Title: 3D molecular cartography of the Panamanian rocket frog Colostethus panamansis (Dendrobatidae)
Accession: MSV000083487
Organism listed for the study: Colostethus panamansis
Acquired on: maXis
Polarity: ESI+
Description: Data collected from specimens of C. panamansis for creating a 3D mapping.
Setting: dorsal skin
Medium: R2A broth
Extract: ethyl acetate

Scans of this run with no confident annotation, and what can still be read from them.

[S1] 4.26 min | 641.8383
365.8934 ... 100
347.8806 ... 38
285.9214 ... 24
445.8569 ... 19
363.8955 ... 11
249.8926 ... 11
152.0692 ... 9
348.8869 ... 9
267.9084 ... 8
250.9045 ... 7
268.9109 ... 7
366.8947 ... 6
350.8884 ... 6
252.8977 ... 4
Likely inorganic or metal-containing ion.

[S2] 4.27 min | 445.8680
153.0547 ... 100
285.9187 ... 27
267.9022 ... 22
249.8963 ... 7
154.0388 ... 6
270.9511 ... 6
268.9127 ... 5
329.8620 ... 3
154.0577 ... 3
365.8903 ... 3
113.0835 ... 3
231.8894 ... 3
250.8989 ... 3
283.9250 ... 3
Likely inorganic or metal-containing ion.

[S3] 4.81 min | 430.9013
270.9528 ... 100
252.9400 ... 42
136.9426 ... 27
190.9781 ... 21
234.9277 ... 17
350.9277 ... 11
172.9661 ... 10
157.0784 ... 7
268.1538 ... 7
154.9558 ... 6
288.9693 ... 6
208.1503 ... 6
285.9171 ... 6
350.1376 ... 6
Likely inorganic or metal-containing ion.

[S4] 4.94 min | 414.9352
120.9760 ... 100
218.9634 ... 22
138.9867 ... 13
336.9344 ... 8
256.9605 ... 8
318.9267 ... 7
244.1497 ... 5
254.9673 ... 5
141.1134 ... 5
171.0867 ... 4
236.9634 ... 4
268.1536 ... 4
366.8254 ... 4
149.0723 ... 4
Likely inorganic or metal-containing ion. This scan alone may not settle the call.

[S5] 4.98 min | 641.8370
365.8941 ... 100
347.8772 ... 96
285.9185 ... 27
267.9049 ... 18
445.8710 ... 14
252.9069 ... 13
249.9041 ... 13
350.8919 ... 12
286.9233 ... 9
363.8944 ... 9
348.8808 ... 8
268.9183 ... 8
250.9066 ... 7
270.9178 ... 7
Likely inorganic or metal-containing ion.

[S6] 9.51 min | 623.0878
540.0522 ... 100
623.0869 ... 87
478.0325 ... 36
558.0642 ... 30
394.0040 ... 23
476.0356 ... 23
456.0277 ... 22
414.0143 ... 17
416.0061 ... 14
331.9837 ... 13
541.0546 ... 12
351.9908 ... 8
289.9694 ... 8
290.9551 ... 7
Candidate ion formulas, none certain: C18H29N2O18P2+ (100% of fragment height).

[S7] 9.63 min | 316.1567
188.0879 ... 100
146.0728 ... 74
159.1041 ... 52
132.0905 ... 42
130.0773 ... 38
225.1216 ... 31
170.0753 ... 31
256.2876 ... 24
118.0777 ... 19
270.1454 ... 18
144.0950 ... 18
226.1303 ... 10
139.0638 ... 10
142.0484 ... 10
Tentative composition C18H22NO4+. This scan alone may not settle the call. Much of the strong signal is not assigned to this ion.

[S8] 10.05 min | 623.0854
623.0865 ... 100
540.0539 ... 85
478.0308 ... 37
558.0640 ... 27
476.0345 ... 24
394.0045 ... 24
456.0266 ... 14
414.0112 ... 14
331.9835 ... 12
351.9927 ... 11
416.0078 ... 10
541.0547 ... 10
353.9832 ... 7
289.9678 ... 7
Candidate ion formulas, none certain: C22H27N2O15S2+ (100% of fragment height).

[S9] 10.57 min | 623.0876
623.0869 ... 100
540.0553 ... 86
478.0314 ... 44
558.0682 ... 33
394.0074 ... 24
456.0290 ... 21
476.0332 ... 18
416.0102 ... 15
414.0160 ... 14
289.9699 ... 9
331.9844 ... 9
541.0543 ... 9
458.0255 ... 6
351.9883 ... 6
Candidate ion formulas, none certain: C18H29N2O18P2+ (100% of fragment height).

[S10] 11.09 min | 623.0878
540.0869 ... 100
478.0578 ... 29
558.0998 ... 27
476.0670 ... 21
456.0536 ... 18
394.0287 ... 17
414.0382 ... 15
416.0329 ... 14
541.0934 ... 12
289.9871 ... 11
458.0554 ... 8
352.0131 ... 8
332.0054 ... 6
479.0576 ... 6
Candidate ion formulas, none certain: C26H23O18+ (97% of fragment height).

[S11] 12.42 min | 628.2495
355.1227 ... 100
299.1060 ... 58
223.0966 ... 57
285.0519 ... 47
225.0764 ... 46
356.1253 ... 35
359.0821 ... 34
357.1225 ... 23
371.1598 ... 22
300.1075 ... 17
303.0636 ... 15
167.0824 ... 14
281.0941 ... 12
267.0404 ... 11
Likely siloxane background ion. This scan alone may not settle the call.

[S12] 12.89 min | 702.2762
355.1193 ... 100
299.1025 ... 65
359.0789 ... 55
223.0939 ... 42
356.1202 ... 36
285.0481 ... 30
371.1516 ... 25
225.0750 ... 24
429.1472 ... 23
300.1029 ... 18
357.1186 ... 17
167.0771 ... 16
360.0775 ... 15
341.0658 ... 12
Likely siloxane background ion. This scan alone may not settle the call.

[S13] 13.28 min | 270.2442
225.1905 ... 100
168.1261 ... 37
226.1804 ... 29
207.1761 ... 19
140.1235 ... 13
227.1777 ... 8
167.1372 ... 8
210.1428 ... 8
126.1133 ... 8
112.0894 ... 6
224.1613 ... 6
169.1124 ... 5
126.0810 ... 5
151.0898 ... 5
Tentative composition C16H32NO2+. This scan alone may not settle the call. Much of the strong signal is not assigned to this ion.

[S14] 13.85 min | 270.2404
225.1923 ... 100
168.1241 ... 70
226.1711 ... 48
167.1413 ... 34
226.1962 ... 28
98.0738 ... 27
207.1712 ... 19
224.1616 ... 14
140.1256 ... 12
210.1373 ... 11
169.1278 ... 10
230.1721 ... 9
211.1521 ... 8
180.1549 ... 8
Tentative composition C16H32NO2+. This scan alone may not settle the call. Much of the strong signal is not assigned to this ion.

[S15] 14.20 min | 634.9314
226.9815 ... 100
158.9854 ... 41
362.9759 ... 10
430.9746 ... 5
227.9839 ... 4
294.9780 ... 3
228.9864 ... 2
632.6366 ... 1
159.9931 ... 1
Likely inorganic or metal-containing ion.

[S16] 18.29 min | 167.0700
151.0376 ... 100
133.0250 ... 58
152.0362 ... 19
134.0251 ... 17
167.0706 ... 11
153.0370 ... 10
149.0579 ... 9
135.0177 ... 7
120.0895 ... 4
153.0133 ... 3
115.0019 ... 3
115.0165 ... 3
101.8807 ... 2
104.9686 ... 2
Tentative composition C9H11O3+.
Possible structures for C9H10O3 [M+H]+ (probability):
- Paeonol, COc1ccc(C(C)=O)c(O)c1 0.30
- Acetovanillone, COc1cc(C(C)=O)ccc1O 0.04
- other 0.66
Peak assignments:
- 149.0579: C9H9O2+ (loss of H2O)
- 151.0376: C8H7O3+ (loss of CH4)
- 167.0706: C9H11O3+ (precursor)

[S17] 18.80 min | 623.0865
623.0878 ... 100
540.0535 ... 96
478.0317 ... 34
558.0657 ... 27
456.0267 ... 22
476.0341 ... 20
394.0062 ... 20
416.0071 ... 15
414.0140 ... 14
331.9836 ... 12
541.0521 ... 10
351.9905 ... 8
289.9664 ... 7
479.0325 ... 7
Candidate ion formulas, none certain: C18H29N2O18P2+ (100% of fragment height).

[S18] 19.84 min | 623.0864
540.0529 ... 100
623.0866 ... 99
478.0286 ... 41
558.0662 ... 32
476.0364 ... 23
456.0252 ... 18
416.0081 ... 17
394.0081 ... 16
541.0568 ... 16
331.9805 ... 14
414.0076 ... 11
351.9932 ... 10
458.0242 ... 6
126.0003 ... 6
Candidate ion formulas, none certain: C18H29N2O18P2+ (100% of fragment height).

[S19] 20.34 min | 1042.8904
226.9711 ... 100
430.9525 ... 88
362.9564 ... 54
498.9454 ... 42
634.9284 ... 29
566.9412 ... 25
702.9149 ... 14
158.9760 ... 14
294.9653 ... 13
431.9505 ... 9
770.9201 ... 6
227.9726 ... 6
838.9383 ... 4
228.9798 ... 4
Tentative composition C63H121NNaO8+. This ion alone may not settle the call. Much of the strong signal is not assigned to this ion.
